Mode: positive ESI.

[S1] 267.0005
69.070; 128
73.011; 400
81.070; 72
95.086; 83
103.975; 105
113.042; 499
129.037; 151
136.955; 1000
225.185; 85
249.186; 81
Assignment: Formula candidates: C10H13Cl2O2S+ 0.28. Retention time: 636 s.

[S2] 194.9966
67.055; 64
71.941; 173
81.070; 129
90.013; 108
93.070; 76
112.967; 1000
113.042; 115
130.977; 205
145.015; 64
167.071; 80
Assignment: No confident match or formula. Retention time: 623 s.

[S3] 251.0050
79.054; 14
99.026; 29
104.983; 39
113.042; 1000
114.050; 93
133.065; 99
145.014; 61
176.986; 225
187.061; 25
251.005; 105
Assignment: Formula candidates: C8H11O5S2+ 0.10; C10H13Cl2OS+ 0.08. Retention time: 661 s.

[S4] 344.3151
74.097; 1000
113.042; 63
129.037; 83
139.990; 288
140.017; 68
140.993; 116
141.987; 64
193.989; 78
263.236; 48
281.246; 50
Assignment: Ion formula probably C20H42NO3+. Retention time: 617 s.
Assigned peaks: 74.097 C4H12N+ | 263.236 C18H31O+ (C2H11NO2 lost)

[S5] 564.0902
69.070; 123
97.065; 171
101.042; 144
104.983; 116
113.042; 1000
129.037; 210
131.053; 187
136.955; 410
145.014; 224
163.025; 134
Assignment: By mass alone: 97.065 C6H9O+, 69.070 C5H9+. Retention time: 654 s.

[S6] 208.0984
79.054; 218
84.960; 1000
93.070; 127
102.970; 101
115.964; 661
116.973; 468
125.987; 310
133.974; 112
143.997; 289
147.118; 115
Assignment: By mass alone: 93.070 C7H9+, 79.054 C6H7+. Retention time: 648 s.

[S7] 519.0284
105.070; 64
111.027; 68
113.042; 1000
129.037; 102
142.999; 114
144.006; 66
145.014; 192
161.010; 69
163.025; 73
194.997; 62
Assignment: By mass alone: 105.070 C8H9+. Retention time: 618 s.

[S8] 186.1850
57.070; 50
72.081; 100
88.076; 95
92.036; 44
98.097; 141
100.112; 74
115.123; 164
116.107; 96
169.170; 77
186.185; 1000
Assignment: Likely formula C11H23NO ([M+H]+, ion C11H24NO+). Retention time: 619 s.
Assigned peaks: 57.070 C4H9+ (C7H15NO lost) | 72.081 C4H10N+ (C7H14O lost) | 88.076 C4H10NO+ (C7H14 lost) | 98.097 C6H12N+ (C5H12O lost) | 100.112 C6H14N+ (C5H10O lost) | 116.107 C6H14NO+ (C5H10 lost) | 186.185 C11H24NO+ precursor

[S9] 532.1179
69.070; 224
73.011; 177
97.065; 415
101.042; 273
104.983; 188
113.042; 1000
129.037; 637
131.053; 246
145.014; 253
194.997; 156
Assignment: Formula candidates: C22H27N3NaO7S2+ 0.14. By mass alone: 97.065 C6H9O+, 69.070 C5H9+. Retention time: 654 s.

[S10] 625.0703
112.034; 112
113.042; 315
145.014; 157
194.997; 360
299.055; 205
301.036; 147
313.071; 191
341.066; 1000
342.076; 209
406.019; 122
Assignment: No annotation. Retention time: 639 s.

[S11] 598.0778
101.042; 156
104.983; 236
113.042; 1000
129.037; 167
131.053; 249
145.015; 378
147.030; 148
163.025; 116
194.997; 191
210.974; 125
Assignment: No annotation. Retention time: 656 s.

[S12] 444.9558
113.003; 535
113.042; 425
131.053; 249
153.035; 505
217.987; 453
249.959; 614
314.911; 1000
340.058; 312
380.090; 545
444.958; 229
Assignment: Unassigned. Retention time: 648 s.

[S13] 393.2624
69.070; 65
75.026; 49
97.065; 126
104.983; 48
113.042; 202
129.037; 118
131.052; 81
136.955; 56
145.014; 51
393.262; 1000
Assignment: By mass alone: 97.065 C6H9O+, 69.070 C5H9+. Retention time: 643 s.

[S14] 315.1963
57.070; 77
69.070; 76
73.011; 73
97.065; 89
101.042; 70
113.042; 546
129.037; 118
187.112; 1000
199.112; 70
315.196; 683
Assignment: [M+H]+ of C20H26O3; a weak lead is CC(C)c1ccc2c(c1)C(=O)CC1C(C)(C(=O)O)CCCC21C or something close to it. Retention time: 654 s.
Assigned peaks: 57.070 C4H9+ | 69.070 C5H9+ | 97.065 C6H9O+ | 187.112 C13H15O+ (C7H12O2 lost) | 199.112 C14H15O+ (C6H12O2 lost) | 315.196 C20H27O3+ precursor
Structure candidates for C20H26O3 [M+H]+, most likely first: CC(C)c1ccc2c(c1)C(=O)CC1C(C)(C(=O)O)CCCC21C (0.37) | none of these (0.63)

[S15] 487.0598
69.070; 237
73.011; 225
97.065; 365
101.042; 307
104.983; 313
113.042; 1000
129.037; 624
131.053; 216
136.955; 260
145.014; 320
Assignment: Formula candidates: C20H20N2NaO7S2+ 0.11. By mass alone: 97.065 C6H9O+, 69.070 C5H9+. Retention time: 657 s.

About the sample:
Mass spectrometer: Q Exactive
Extract: methanol-water 1:1
Material: Onions
Method: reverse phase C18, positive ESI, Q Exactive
Dataset: Burger ingredients common human diet
MassIVE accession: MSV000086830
